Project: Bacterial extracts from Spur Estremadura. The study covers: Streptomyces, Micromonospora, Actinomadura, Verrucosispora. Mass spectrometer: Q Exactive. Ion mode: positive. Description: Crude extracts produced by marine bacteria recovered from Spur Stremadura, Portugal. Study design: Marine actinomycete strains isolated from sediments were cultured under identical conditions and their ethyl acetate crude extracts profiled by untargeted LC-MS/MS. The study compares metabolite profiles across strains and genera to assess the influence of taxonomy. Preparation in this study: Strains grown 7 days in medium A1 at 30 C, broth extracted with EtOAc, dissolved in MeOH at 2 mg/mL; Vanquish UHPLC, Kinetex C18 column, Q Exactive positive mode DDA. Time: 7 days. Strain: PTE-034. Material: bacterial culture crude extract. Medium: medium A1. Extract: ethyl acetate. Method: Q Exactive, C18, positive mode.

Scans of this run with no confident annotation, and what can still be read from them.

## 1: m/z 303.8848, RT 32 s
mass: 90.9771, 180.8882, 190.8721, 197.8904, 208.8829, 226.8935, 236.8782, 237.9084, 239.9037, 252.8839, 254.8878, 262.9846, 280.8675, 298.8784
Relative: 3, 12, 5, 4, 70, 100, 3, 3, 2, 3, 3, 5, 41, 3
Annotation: Reads as inorganic or metal-containing ion.

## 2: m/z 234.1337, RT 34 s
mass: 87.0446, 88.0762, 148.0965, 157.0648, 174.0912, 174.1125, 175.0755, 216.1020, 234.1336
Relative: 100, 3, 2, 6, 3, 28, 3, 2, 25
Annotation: Tentatively 2-[2-acetyloxyethyl(2-hydroxyethyl)amino]ethyl acetate, CC(=O)OCCN(CCO)CCOC(C)=O (C10H19NO5, [M+H]+). Class: Carboxylic acids and derivatives.
Structure candidates for C10H19NO5 [M+H]+, most likely first: 2-[2-acetyloxyethyl(2-hydroxyethyl)amino]ethyl acetate, CC(=O)OCCN(CCO)CCOC(C)=O 64%; other 36%
Annotated peaks: 87.0446 C4H7O2+; 174.1125 C8H16NO3+ (C2H4O2 lost); 234.1336 precursor

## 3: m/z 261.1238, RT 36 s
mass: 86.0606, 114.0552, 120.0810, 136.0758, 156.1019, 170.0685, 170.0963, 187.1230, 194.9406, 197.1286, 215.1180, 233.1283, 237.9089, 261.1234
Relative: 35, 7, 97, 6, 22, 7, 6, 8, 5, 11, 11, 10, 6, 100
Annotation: Likely cyclo(-L-Phe-D-6-Hyp), O=C1C(Cc2ccccc2)N=C(O)C2(O)CCCN12 or a close isomer (C14H16N2O3, [M+H]+). Class: Carboxylic acids and derivatives.
Structure candidates for C14H16N2O3 [M+H]+, most likely first: cyclo(Phe-4-Hyp), O=C1C(Cc2ccccc2)N=C(O)C2CC(O)CN12 30%; cyclo(-L-Phe-D-6-Hyp), O=C1C(Cc2ccccc2)N=C(O)C2(O)CCCN12 22%; O=C1NC(Cc2ccccc2)C(=O)N2CCC(O)C12 8%; 3S-hydroxylcyclo(S-Pro-S-Phe), O=C1NC(Cc2ccccc2)C(=O)N2C(O)CCC12 6%; other 34%
Annotated peaks: 86.0606 C4H8NO+; 114.0552 C5H8NO2+; 120.0810 C8H10N+; 136.0758 C8H10NO+; 156.1019 C8H14NO2+; 170.0963 C12H12N+ (C2H5NO3 lost); 187.1230 C12H15N2+ (C2H2O3 lost); 215.1180 C13H15N2O+ (CH2O2 lost); 233.1283 C13H17N2O2+ (CO lost); 261.1234 precursor

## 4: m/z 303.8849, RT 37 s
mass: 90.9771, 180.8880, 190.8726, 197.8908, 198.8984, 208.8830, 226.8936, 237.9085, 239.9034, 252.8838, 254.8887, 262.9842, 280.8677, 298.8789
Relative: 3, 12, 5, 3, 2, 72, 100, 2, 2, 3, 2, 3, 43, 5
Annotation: Reads as inorganic or metal-containing ion.

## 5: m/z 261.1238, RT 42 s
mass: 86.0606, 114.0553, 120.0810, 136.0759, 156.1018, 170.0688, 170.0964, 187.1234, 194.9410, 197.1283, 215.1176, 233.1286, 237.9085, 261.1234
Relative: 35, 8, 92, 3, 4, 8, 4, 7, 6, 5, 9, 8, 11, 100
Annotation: Likely cyclo(-L-Phe-D-6-Hyp), O=C1C(Cc2ccccc2)N=C(O)C2(O)CCCN12 or a close isomer (C14H16N2O3, [M+H]+). Class: Carboxylic acids and derivatives.
Structure candidates for C14H16N2O3 [M+H]+, most likely first: cyclo(Phe-4-Hyp), O=C1C(Cc2ccccc2)N=C(O)C2CC(O)CN12 30%; cyclo(-L-Phe-D-6-Hyp), O=C1C(Cc2ccccc2)N=C(O)C2(O)CCCN12 22%; O=C1NC(Cc2ccccc2)C(=O)N2CCC(O)C12 8%; 3S-hydroxylcyclo(S-Pro-S-Phe), O=C1NC(Cc2ccccc2)C(=O)N2C(O)CCC12 6%; other 34%
Annotated peaks: 86.0606 C4H8NO+; 114.0553 C5H8NO2+; 120.0810 C8H10N+; 156.1018 C8H14NO2+; 170.0964 C12H12N+ (C2H5NO3 lost); 187.1234 C12H15N2+ (C2H2O3 lost); 215.1176 C13H15N2O+ (CH2O2 lost); 233.1286 C13H17N2O2+ (CO lost); 261.1234 precursor

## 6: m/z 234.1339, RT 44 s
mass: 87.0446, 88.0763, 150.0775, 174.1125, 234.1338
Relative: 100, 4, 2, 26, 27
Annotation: Tentatively 2-[2-acetyloxyethyl(2-hydroxyethyl)amino]ethyl acetate, CC(=O)OCCN(CCO)CCOC(C)=O (C10H19NO5, [M+H]+). Class: Carboxylic acids and derivatives.
Structure candidates for C10H19NO5 [M+H]+, most likely first: 2-[2-acetyloxyethyl(2-hydroxyethyl)amino]ethyl acetate, CC(=O)OCCN(CCO)CCOC(C)=O 64%; other 36%
Annotated peaks: 87.0446 C4H7O2+; 174.1125 C8H16NO3+ (C2H4O2 lost); 234.1338 precursor

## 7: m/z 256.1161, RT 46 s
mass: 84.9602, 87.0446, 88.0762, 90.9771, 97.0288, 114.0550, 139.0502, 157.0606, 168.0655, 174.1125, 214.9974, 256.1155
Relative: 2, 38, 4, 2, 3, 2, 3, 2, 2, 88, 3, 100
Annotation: Likely 2-[2-acetyloxyethyl(2-hydroxyethyl)amino]ethyl acetate, CC(=O)OCCN(CCO)CCOC(C)=O (C10H19NO5, [M+Na]+).
Structure candidates for C10H19NO5 [M+Na]+, most likely first: 2-[2-acetyloxyethyl(2-hydroxyethyl)amino]ethyl acetate, CC(=O)OCCN(CCO)CCOC(C)=O 78%; other 22%
Annotated peaks: 87.0446 C4H7O2+; 88.0762 C4H10NO+; 174.1125 C8H16NO3+ (C2H3NaO2 lost); 256.1155 precursor

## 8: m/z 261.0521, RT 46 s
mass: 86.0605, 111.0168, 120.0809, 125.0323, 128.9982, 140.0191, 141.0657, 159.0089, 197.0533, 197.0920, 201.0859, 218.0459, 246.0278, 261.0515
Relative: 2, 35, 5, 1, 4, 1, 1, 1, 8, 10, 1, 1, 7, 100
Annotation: Likely formula C7H14N2O5S ([M+Na]+, ion C7H14N2NaO5S+). This ion alone may not settle the call.
Annotated peaks: 86.0605 C4H8NO+; 111.0168 C2H4N2NaO2+; 128.9982 C3H6NaO2S+; 159.0089 C4H8NaO3S+; 197.0533 C6H10N2NaO4+ (CH4OS lost); 201.0859 C6H14N2NaO4+ (COS lost); 261.0515 precursor

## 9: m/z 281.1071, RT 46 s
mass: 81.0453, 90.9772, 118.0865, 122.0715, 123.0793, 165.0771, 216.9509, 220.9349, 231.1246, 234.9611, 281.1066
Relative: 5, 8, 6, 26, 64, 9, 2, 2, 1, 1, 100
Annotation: Likely formula C12H16N4O2S ([M+H]+, ion C12H17N4O2S+).
Structure candidates, most likely first: Cc1ncc(Cn2c(C)c(CCO)sc2=O)c(N)n1 as [M+H]+ 44%; Cc1ncc(C[n+]2csc(CCOO)c2C)c(N)n1 as [M]+ 17%; other 39%
Annotated peaks: 81.0453 C4H5N2+; 118.0865 C5H12NO2+; 122.0715 C6H8N3+; 123.0793 C6H9N3+•; 165.0771 C7H9N4O+; 281.1066 precursor

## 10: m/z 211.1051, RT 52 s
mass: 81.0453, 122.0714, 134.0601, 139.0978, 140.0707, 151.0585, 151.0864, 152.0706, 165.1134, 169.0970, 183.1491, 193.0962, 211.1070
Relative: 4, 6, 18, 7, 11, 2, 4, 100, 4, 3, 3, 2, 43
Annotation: By mass alone: 139.0978 C6H11N4+. Ranked ion formulas (unconfirmed): C8H16N2NaO3+ 0.09.

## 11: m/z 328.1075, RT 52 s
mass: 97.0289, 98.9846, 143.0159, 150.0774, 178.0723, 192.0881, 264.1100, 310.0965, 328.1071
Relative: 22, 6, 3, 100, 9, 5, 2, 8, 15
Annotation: Likely formula C12H17N5O4S ([M+H]+, ion C12H18N5O4S+). Class: 5'-deoxyribonucleosides.
Annotated peaks: 97.0289 C5H5O2+; 150.0774 C6H8N5+; 178.0723 C7H8N5O+; 192.0881 C8H10N5O+; 310.0965 C12H16N5O3S+ (H2O lost); 328.1071 precursor

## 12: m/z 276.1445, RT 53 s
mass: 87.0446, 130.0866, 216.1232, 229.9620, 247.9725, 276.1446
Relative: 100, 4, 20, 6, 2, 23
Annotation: Likely 2-[bis(2-acetyloxyethyl)amino]ethyl acetate, CC(=O)OCCN(CCOC(C)=O)CCOC(C)=O (C12H21NO6, [M+H]+). Class: Carboxylic acids and derivatives.
Structure candidates for C12H21NO6 [M+H]+, most likely first: 2-[bis(2-acetyloxyethyl)amino]ethyl acetate, CC(=O)OCCN(CCOC(C)=O)CCOC(C)=O 75%; other 25%
Annotated peaks: 87.0446 C4H7O2+; 216.1232 C10H18NO4+ (C2H4O2 lost); 276.1446 precursor

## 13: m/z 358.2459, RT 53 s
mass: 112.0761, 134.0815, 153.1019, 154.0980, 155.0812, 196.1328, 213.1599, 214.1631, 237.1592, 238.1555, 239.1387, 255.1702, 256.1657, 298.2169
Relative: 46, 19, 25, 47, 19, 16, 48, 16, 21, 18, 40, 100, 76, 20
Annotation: Likely formula C16H31N5O4 ([M+H]+, ion C16H32N5O4+).
Annotated peaks: 112.0761 C6H10NO+; 134.0815 C5H12NO3+; 153.1019 C8H13N2O+; 154.0980 C7H12N3O+; 155.0812 C7H11N2O2+; 196.1328 C11H18NO2+; 213.1599 C11H21N2O2+; 237.1592 C13H21N2O2+; 238.1555 C12H20N3O2+; 239.1387 C12H19N2O3+; 255.1702 C13H23N2O3+; 256.1657 C12H22N3O3+

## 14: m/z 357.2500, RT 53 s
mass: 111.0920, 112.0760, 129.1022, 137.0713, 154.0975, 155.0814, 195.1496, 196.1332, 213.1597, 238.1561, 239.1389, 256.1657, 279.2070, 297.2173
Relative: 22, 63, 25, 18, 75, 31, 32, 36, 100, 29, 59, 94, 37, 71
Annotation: Likely formula C17H32N4O4 ([M+H]+, ion C17H33N4O4+).
Annotated peaks: 111.0920 C6H11N2+; 112.0760 C6H10NO+; 129.1022 C6H13N2O+; 137.0713 C7H9N2O+; 154.0975 C7H12N3O+; 155.0814 C7H11N2O2+; 195.1496 C11H19N2O+; 196.1332 C11H18NO2+; 213.1597 C11H21N2O2+; 238.1561 C12H20N3O2+; 239.1389 C12H19N2O3+; 256.1657 C12H22N3O3+; 279.2070 C16H27N2O2+ (CH6N2O2 lost); 297.2173 C16H29N2O3+ (CH4N2O lost)

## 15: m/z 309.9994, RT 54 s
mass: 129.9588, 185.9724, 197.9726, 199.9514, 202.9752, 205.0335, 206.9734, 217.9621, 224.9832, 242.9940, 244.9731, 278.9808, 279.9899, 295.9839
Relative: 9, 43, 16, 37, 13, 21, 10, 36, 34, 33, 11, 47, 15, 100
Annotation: Reads as inorganic or metal-containing ion.

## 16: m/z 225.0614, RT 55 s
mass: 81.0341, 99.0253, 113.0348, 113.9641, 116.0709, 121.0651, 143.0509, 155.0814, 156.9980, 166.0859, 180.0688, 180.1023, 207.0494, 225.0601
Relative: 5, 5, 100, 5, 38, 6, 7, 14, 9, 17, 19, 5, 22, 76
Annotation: Possibly a dimer of the ion at 113.0348. By mass alone: 113.0348 C4H5N2O2+.

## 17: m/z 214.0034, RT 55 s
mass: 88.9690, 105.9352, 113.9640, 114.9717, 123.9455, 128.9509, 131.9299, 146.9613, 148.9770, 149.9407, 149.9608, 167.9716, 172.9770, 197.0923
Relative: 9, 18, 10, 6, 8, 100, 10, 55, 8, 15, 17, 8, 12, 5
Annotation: Reads as inorganic or metal-containing ion.

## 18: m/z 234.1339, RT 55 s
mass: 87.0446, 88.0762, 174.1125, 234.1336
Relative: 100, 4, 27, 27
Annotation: Tentatively 2-[2-acetyloxyethyl(2-hydroxyethyl)amino]ethyl acetate, CC(=O)OCCN(CCO)CCOC(C)=O (C10H19NO5, [M+H]+). Class: Carboxylic acids and derivatives.
Structure candidates for C10H19NO5 [M+H]+, most likely first: 2-[2-acetyloxyethyl(2-hydroxyethyl)amino]ethyl acetate, CC(=O)OCCN(CCO)CCOC(C)=O 64%; other 36%
Annotated peaks: 87.0446 C4H7O2+; 174.1125 C8H16NO3+ (C2H4O2 lost); 234.1336 precursor

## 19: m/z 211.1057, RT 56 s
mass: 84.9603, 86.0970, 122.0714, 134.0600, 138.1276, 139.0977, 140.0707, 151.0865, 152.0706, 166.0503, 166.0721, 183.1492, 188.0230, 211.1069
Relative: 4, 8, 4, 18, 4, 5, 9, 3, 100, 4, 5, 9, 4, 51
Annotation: By mass alone: 139.0977 C6H11N4+, 86.0970 C5H12N+. Ranked ion formulas (unconfirmed): C8H16N2NaO3+ 0.09.

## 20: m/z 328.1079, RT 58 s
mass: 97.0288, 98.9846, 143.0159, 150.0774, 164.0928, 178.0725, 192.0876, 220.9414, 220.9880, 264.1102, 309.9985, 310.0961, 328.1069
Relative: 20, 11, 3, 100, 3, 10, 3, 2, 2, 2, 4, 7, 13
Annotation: Likely formula C12H17N5O4S ([M+H]+, ion C12H18N5O4S+). Class: 5'-deoxyribonucleosides.
Annotated peaks: 97.0288 C5H5O2+; 150.0774 C6H8N5+; 178.0725 C7H8N5O+; 310.0961 C12H16N5O3S+ (H2O lost); 328.1069 precursor

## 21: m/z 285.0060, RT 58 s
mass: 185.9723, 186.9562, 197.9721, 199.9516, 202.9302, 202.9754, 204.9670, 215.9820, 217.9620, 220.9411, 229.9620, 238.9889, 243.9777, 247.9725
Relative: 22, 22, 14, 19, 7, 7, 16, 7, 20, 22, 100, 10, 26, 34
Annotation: Reads as inorganic or metal-containing ion.

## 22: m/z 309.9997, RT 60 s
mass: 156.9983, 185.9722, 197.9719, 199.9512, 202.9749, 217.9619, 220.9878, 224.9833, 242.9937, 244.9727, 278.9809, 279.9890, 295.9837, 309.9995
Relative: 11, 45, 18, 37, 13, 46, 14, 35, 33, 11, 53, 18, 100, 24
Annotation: Reads as inorganic or metal-containing ion.

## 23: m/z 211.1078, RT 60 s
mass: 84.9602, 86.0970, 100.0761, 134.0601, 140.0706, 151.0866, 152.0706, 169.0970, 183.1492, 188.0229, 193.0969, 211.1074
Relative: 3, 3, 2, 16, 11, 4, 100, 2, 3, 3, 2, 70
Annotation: Tentatively CC(=O)NCc1c(CO)cnc(C)c1O (C10H14N2O3, [M+H]+). Class: Pyridines and derivatives.
Structure candidates for C10H14N2O3 [M+H]+, most likely first: CC(=O)NCc1c(CO)cnc(C)c1O 63%; CC(=O)NCc1c(C)cc(C)n(O)c1=O 4%; CC(=O)OCc1cnc(C)c(O)c1CN 4%; other 29%
Annotated peaks: 134.0601 C8H8NO+ (C2H7NO2 lost); 140.0706 C7H10NO2+ (C3H5NO lost); 151.0866 C8H11N2O+ (C2H4O2 lost); 152.0706 C8H10NO2+ (C2H5NO lost); 211.1074 precursor

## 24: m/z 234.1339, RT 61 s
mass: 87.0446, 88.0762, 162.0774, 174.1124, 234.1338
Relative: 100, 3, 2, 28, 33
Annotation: Tentatively 2-[2-acetyloxyethyl(2-hydroxyethyl)amino]ethyl acetate, CC(=O)OCCN(CCO)CCOC(C)=O (C10H19NO5, [M+H]+). Class: Carboxylic acids and derivatives.
Structure candidates for C10H19NO5 [M+H]+, most likely first: 2-[2-acetyloxyethyl(2-hydroxyethyl)amino]ethyl acetate, CC(=O)OCCN(CCO)CCOC(C)=O 64%; other 36%
Annotated peaks: 87.0446 C4H7O2+; 174.1124 C8H16NO3+ (C2H4O2 lost); 234.1338 precursor

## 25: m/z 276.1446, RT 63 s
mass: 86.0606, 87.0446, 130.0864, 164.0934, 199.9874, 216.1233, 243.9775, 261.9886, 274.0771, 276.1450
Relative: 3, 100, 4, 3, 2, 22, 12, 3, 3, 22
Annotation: Likely formula C12H21NO6 ([M+H]+, ion C12H22NO6+). Class: Carboxylic acids and derivatives. This scan alone may not settle the call.
Structure candidates for C12H21NO6 [M+H]+, most likely first: 2-[bis(2-acetyloxyethyl)amino]ethyl acetate, CC(=O)OCCN(CCOC(C)=O)CCOC(C)=O 35%; 1-[bis(1-acetyloxyethyl)amino]ethyl acetate, CC(=O)OC(C)N(C(C)OC(C)=O)C(C)OC(C)=O 4%; other 61%
Annotated peaks: 87.0446 C4H7O2+; 216.1233 C10H18NO4+ (C2H4O2 lost); 276.1450 precursor

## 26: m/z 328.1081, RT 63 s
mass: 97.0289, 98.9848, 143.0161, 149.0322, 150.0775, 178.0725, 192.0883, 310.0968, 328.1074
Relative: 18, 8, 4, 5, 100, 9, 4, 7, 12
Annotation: Likely formula C12H17N5O4S ([M+H]+, ion C12H18N5O4S+). Class: 5'-deoxyribonucleosides.
Annotated peaks: 97.0289 C5H5O2+; 150.0775 C6H8N5+; 178.0725 C7H8N5O+; 192.0883 C8H10N5O+; 310.0968 C12H16N5O3S+ (H2O lost); 328.1074 precursor

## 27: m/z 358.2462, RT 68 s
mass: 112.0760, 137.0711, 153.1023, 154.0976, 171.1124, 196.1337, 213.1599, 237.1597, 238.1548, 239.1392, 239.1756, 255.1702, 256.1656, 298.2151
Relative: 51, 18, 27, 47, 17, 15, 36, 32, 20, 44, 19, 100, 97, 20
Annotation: Likely formula C16H31N5O4 ([M+H]+, ion C16H32N5O4+).
Annotated peaks: 112.0760 C6H10NO+; 137.0711 C7H9N2O+; 153.1023 C8H13N2O+; 154.0976 C7H12N3O+; 171.1124 C8H15N2O2+; 196.1337 C11H18NO2+; 213.1599 C11H21N2O2+; 237.1597 C13H21N2O2+; 238.1548 C12H20N3O2+; 239.1392 C12H19N2O3+; 239.1756 C13H23N2O2+; 255.1702 C13H23N2O3+; 256.1656 C12H22N3O3+

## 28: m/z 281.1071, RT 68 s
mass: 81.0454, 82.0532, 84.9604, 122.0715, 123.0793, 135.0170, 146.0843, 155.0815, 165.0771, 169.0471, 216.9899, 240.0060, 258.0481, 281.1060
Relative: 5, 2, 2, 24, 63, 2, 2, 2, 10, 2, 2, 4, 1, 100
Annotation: Tentatively Cc1ncc(Cn2c(C)c(CCO)sc2=O)c(N)n1 (C12H16N4O2S, [M+H]+).
Structure candidates for C12H16N4O2S [M+H]+, most likely first: Cc1ncc(Cn2c(C)c(CCO)sc2=O)c(N)n1 65%; other 35%
Annotated peaks: 81.0454 C4H5N2+; 122.0715 C6H8N3+; 123.0793 C6H9N3+•; 165.0771 C7H9N4O+; 281.1060 precursor

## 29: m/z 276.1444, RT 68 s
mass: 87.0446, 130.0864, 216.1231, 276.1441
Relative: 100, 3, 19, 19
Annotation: Likely 2-[bis(2-acetyloxyethyl)amino]ethyl acetate, CC(=O)OCCN(CCOC(C)=O)CCOC(C)=O (C12H21NO6, [M+H]+). Class: Carboxylic acids and derivatives.
Structure candidates for C12H21NO6 [M+H]+, most likely first: 2-[bis(2-acetyloxyethyl)amino]ethyl acetate, CC(=O)OCCN(CCOC(C)=O)CCOC(C)=O 76%; other 24%
Annotated peaks: 87.0446 C4H7O2+; 216.1231 C10H18NO4+ (C2H4O2 lost); 276.1441 precursor
